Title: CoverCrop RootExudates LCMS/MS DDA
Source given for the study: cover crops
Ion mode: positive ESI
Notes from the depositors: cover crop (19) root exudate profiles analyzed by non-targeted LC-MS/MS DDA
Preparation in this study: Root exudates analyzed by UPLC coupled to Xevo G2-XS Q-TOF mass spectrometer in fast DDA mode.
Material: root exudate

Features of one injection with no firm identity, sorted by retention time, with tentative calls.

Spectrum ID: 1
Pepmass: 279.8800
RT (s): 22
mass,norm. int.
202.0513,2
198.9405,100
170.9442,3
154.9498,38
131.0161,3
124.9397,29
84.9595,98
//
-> Likely inorganic or metal-containing ion.

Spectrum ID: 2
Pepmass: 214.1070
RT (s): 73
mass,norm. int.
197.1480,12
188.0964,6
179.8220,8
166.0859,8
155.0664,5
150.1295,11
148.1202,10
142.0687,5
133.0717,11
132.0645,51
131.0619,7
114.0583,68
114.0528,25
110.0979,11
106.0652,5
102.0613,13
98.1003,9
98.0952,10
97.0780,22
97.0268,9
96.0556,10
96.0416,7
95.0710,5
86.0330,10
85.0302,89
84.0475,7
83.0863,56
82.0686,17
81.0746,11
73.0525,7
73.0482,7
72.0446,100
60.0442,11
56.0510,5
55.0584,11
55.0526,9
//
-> Tentative composition C10H16NO4+.

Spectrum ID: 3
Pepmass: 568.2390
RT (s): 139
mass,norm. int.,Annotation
551.2631,4,
550.2494,9,
425.2099,2,
424.2560,2,
407.2136,2,
406.2256,2,
388.2213,3,
262.1568,2,
249.1541,3,
245.1560,9,
244.1551,100,C12H22NO4+
228.1598,3,
226.1526,4,
226.1402,5,
177.1011,4,
129.1000,2,
127.0438,4,
//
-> Tentative composition C27H38NO12+.
